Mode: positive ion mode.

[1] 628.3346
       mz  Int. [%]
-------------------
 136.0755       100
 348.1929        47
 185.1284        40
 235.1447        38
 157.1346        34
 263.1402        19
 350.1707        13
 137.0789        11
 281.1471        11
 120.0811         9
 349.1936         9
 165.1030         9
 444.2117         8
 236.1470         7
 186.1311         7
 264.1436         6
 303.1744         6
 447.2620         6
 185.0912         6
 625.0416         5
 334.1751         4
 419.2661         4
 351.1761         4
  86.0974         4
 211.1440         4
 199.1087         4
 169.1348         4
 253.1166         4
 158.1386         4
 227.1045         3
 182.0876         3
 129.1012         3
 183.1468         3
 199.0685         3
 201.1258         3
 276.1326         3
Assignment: Ion formula probably C32H46N5O8+. Confidence 0.86. tR 235 s.
Fragment ions: 120.0811 = C8H10N+; 136.0755 = C8H10NO+; 157.1346 = C8H17N2O+; 165.1030 = C9H13N2O+; 185.1284 = C9H17N2O2+; 235.1447 = C13H19N2O2+; 263.1402 = C14H19N2O3+; 303.1744 = C22H23O+; 334.1751 = C17H24N3O4+; 348.1929 = C18H26N3O4+; 350.1707 = C17H24N3O5+; 447.2620 = C23H35N4O5+

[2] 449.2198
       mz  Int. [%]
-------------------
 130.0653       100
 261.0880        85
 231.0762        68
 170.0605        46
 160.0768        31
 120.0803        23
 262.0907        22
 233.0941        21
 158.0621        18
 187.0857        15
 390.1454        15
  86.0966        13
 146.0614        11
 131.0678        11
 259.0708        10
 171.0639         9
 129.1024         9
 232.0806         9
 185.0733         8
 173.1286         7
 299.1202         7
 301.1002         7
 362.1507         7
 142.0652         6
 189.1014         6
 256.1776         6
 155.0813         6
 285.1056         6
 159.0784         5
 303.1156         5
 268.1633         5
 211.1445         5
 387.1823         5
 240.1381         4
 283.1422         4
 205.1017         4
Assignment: Ion formula probably C25H29N4O4+. Confidence 0.58. tR 238 s.
Fragment ions: 86.0966 = C5H12N+; 120.0803 = C8H10N+; 129.1024 = C6H13N2O+; 130.0653 = C9H8N+; 142.0652 = C10H8N+; 155.0813 = C7H11N2O2+; 160.0768 = C10H10NO+; 170.0605 = C11H8NO+; 173.1286 = C8H17N2O2+; 205.1017 = C16H13+; 211.1445 = C11H19N2O2+; 231.0762 = C12H11N2O3+; 233.0941 = C15H11N3+•; 240.1381 = C16H18NO+; 259.0708 = C13H11N2O4+; 261.0880 = C13H13N2O4+; 362.1507 = C21H20N3O3+ (C4H9NO lost); 387.1823 = C23H23N4O2+ (C2H6O2 lost); 390.1454 = C22H20N3O4+ (C3H9N lost)
Chance of each structure for C25H28N4O4 [M+H]+: C[N+](C)(C)C(Cc1c[nH]c2c(O)cccc12)C(=O)NC(Cc1c[nH]c2ccccc12)C(=O)[O-] (17%); C[N+](C)(C)C(Cc1c[nH]c2c(O)cccc12)C(=O)NC(Cc1cc2ccccc2[nH]1)C(=O)[O-] (6%); none of these (77%)

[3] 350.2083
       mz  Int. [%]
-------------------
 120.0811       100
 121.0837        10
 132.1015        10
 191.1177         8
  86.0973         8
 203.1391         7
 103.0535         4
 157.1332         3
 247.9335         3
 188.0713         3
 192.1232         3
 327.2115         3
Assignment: Ion C18H28N3O4+, likely [M+H]+ of C18H27N3O4; structure open. Confidence 0.99. tR 239 s.
Fragment ions: 86.0973 = C5H12N+; 120.0811 = C8H10N+; 132.1015 = C6H14NO2+; 191.1177 = C11H15N2O+; 203.1391 = C9H19N2O3+
Chance of each structure for C18H27N3O4 [M+H]+: Phe-Ala-Ile, CCC(C)C(NC(=O)C(C)NC(=O)C(N)Cc1ccccc1)C(=O)O (10%); Ala-Phe-Leu, CC(C)CC(NC(=O)C(Cc1ccccc1)NC(=O)C(C)N)C(=O)O (5%); none of these (85%)

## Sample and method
Organism: Kyphosus
Mass spectrometer: maXis
Gut section: stomach
Method: polar C18, ESI positive, DDA, maXis HD
Material: gut digesta
Extract: 50% MeOH/H2O
Title: Fishgut Samples from Kona June 2019
